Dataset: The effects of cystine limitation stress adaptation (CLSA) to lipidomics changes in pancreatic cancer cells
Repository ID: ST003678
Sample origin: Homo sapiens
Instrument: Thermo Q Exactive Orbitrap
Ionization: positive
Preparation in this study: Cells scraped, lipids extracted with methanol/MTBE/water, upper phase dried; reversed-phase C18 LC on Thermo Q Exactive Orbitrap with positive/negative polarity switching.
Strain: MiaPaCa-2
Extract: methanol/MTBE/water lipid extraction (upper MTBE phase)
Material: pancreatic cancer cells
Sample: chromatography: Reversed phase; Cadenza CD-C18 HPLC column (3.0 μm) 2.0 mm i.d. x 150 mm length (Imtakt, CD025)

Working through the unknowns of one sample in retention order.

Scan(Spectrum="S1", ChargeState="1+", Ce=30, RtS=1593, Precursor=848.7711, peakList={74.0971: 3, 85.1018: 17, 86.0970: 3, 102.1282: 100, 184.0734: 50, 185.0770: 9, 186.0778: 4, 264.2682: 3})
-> By mass alone: 102.1282 C6H16N+, 85.1018 C6H13+.

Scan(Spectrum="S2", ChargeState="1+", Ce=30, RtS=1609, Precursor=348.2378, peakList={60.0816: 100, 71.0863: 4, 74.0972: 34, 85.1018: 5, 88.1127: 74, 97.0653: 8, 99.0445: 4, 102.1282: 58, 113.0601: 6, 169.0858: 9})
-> Tentative composition C17H34NO6+.
Peak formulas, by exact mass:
  169.0858 C9H13O3+
  113.0601 C6H9O2+
  99.0445 C5H7O2+
  97.0653 C6H9O+
  85.1018 C6H13+

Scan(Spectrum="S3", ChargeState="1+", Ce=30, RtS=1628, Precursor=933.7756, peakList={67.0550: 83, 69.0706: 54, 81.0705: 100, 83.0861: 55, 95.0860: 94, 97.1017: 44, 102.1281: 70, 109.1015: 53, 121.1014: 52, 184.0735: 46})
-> By mass alone: 121.1014 C9H13+, 109.1015 C8H13+, 102.1281 C6H16N+, 97.1017 C7H13+, 95.0860 C7H11+, 83.0861 C6H11+, 81.0705 C6H9+, 69.0706 C5H9+, 67.0550 C5H7+.

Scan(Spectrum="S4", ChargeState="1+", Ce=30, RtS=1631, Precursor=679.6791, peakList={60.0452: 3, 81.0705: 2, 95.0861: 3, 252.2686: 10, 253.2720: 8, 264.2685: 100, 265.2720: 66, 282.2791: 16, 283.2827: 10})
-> Tentatively the lipid Cer 44:1;O2 (C44H87NO3, [M+H]+). The selected precursor is its M+1 isotope peak.

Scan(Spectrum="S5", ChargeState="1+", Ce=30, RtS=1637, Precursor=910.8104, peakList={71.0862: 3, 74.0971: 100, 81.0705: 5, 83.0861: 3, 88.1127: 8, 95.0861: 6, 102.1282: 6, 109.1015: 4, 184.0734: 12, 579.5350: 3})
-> By mass alone: 102.1282 C6H16N+, 95.0861 C7H11+, 88.1127 C5H14N+, 74.0971 C4H12N+.

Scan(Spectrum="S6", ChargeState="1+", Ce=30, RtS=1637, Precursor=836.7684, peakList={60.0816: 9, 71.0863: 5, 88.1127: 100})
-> Tentative composition C52H102NO6+. Class: Glycerolipids.
Peak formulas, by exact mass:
  71.0863 C5H11+

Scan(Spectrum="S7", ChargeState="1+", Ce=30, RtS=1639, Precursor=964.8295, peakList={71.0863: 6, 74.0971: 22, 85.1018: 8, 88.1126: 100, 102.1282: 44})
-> By mass alone: 102.1282 C6H16N+, 88.1126 C5H14N+, 85.1018 C6H13+, 74.0971 C4H12N+, 71.0863 C5H11+.

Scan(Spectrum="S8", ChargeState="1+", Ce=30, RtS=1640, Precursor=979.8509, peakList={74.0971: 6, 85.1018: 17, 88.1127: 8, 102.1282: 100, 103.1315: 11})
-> Tentative composition C63H112NO6+. The selected precursor is its M+1 isotope peak.

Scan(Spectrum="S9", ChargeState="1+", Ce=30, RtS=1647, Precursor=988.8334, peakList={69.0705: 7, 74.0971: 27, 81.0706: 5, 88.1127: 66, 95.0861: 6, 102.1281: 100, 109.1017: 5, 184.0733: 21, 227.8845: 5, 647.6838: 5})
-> Tentative composition C62H111NNaO6+. Another ion of the same compound would help confirm this.
Peak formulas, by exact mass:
  184.0733 C10H11NNaO+
  109.1017 C8H13+
  102.1281 C6H16N+
  95.0861 C7H11+
  88.1127 C5H14N+
  81.0706 C6H9+
  74.0971 C4H12N+
  69.0705 C5H9+

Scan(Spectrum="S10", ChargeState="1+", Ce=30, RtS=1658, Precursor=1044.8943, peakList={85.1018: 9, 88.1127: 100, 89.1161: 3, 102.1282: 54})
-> By mass alone: 102.1282 C6H16N+, 88.1127 C5H14N+, 85.1018 C6H13+.

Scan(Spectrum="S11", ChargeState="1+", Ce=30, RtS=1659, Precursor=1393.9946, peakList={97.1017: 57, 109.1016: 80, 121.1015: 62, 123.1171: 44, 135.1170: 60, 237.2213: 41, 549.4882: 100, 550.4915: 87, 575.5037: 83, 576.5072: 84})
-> Composition C75H144NO17P2+; not identified further. The selected precursor is its M+1 isotope peak.

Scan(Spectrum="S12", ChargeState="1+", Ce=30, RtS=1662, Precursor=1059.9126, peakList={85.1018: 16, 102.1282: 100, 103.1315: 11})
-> By mass alone: 102.1282 C6H16N+, 85.1018 C6H13+.

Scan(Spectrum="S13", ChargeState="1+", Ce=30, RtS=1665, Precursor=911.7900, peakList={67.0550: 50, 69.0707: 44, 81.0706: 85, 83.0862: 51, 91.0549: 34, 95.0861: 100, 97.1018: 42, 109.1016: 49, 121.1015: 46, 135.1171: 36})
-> Tentative composition C58H104NO6+.

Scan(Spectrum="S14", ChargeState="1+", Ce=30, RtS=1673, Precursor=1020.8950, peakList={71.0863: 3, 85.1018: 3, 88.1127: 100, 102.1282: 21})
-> Tentative composition C66H118NO6+.
Peak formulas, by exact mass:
  102.1282 C6H16N+
  88.1127 C5H14N+

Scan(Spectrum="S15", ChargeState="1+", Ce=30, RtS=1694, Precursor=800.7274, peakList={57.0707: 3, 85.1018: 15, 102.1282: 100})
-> By mass alone: 102.1282 C6H16N+, 85.1018 C6H13+.

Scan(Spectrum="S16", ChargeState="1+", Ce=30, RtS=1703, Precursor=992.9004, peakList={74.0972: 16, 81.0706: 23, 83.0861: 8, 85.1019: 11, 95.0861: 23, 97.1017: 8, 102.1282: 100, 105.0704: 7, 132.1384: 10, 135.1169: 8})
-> By mass alone: 135.1169 C10H15+, 132.1384 C7H18NO+, 105.0704 C8H9+, 102.1282 C6H16N+, 97.1017 C7H13+, 95.0861 C7H11+, 85.1019 C6H13+, 83.0861 C6H11+, 81.0706 C6H9+, 74.0972 C4H12N+.

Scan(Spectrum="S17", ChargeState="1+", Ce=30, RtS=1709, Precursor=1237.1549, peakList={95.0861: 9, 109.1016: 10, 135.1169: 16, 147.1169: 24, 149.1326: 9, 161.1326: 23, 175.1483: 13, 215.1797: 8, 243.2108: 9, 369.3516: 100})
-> By mass alone: 161.1326 C12H17+, 149.1326 C11H17+, 147.1169 C11H15+, 135.1169 C10H15+, 109.1016 C8H13+, 95.0861 C7H11+.

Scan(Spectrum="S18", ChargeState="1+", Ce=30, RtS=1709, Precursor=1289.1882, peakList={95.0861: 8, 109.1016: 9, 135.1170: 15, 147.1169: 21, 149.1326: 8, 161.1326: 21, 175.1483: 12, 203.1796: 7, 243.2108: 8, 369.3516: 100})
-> By mass alone: 161.1326 C12H17+, 149.1326 C11H17+, 147.1169 C11H15+, 135.1170 C10H15+, 109.1016 C8H13+, 95.0861 C7H11+.

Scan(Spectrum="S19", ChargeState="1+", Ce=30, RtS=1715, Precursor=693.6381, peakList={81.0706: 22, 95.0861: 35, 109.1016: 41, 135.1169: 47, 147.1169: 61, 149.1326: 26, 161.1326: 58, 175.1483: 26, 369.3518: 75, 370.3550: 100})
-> Tentative composition C47H82NO2+. The selected precursor is its M+1 isotope peak.

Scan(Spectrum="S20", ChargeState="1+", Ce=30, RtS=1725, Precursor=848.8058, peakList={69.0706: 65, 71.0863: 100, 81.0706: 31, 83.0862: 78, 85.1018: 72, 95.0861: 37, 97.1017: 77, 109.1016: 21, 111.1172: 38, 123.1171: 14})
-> By mass alone: 123.1171 C9H15+, 111.1172 C8H15+, 109.1016 C8H13+, 97.1017 C7H13+, 95.0861 C7H11+, 85.1018 C6H13+, 83.0862 C6H11+, 81.0706 C6H9+, 71.0863 C5H11+, 69.0706 C5H9+.

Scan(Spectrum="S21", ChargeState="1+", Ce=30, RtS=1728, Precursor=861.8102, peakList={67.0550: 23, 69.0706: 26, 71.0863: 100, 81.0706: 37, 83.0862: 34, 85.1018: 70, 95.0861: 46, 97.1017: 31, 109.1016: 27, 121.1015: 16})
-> Tentative composition C55H106NO5+.

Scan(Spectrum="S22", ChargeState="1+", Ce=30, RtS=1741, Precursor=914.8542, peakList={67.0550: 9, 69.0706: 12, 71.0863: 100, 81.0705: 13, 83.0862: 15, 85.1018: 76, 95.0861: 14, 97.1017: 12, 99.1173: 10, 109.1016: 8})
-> Ion C59H112NO5+, likely [M+NH4]+ of C59H108O5; structure open.
Peak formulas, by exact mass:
  109.1016 C8H13+
  99.1173 C7H15+
  97.1017 C7H13+
  95.0861 C7H11+
  85.1018 C6H13+
  83.0862 C6H11+
  81.0705 C6H9+
  71.0863 C5H11+
  69.0706 C5H9+
  67.0550 C5H7+

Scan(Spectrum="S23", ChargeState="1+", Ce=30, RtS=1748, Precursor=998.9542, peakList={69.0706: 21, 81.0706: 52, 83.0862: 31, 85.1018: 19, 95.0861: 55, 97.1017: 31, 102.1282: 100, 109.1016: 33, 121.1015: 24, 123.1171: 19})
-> By mass alone: 123.1171 C9H15+, 121.1015 C9H13+, 109.1016 C8H13+, 102.1282 C6H16N+, 97.1017 C7H13+, 95.0861 C7H11+, 85.1018 C6H13+, 83.0862 C6H11+, 81.0706 C6H9+, 69.0706 C5H9+. The spectrum may be mixed.

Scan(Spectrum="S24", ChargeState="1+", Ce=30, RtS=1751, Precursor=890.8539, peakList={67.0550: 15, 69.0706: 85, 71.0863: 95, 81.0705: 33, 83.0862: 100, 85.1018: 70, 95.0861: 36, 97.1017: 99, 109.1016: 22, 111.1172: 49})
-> Tentative composition C57H112NO5+.
Peak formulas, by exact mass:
  111.1172 C8H15+
  109.1016 C8H13+
  97.1017 C7H13+
  95.0861 C7H11+
  85.1018 C6H13+
  83.0862 C6H11+
  81.0705 C6H9+
  71.0863 C5H11+
  69.0706 C5H9+
  67.0550 C5H7+

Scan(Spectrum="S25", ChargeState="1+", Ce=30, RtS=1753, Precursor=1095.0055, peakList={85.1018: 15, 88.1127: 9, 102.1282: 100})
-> Tentative composition C71H132NO6+.
Peak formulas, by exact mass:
  85.1018 C6H13+

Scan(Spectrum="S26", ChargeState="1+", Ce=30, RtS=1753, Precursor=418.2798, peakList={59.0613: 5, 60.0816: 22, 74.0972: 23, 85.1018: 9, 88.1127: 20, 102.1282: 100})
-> By mass alone: 102.1282 C6H16N+, 88.1127 C5H14N+, 85.1018 C6H13+, 74.0972 C4H12N+. Formula candidates: C21H40NO7+, score 0.73.

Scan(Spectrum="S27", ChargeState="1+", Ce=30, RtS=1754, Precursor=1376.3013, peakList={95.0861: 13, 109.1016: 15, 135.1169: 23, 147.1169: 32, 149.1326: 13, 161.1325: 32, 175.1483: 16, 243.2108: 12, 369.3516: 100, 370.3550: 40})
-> By mass alone: 161.1325 C12H17+, 149.1326 C11H17+, 147.1169 C11H15+, 135.1169 C10H15+, 109.1016 C8H13+, 95.0861 C7H11+.

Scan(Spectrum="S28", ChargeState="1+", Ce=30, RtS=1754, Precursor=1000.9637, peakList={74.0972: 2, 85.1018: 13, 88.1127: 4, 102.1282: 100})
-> Tentative composition C65H126NO5+. Another ion of the same compound would help confirm this.
Peak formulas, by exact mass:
  102.1282 C6H16N+
  85.1018 C6H13+

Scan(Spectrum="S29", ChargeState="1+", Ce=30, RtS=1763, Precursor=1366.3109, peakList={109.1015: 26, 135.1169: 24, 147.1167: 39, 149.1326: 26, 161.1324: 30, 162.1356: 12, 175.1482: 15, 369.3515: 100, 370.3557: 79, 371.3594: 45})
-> By mass alone: 161.1324 C12H17+, 149.1326 C11H17+, 147.1167 C11H15+, 135.1169 C10H15+, 109.1015 C8H13+.

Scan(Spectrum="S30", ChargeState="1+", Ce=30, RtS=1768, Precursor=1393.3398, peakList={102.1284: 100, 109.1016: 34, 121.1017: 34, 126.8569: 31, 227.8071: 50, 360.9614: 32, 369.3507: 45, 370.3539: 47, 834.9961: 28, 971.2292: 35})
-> By mass alone: 121.1017 C9H13+, 109.1016 C8H13+, 102.1284 C6H16N+.

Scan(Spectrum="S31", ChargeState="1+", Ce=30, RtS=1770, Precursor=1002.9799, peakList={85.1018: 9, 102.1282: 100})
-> By mass alone: 102.1282 C6H16N+, 85.1018 C6H13+.

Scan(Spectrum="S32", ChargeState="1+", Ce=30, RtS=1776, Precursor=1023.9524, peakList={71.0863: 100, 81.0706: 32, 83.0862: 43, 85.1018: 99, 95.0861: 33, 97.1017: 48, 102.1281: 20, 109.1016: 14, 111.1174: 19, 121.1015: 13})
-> By mass alone: 121.1015 C9H13+, 111.1174 C8H15+, 109.1016 C8H13+, 102.1281 C6H16N+, 97.1017 C7H13+, 95.0861 C7H11+, 85.1018 C6H13+, 83.0862 C6H11+, 81.0706 C6H9+, 71.0863 C5H11+.

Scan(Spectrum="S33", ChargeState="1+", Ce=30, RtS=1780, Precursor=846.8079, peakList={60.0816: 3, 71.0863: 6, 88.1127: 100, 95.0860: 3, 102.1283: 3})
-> By mass alone: 88.1127 C5H14N+, 71.0863 C5H11+.

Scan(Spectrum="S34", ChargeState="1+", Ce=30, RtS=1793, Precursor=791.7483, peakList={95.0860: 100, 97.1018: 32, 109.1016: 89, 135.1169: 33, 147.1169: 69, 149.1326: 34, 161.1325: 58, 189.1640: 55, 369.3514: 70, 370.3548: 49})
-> By mass alone: 161.1325 C12H17+, 149.1326 C11H17+, 147.1169 C11H15+, 135.1169 C10H15+, 109.1016 C8H13+, 97.1018 C7H13+, 95.0860 C7H11+.
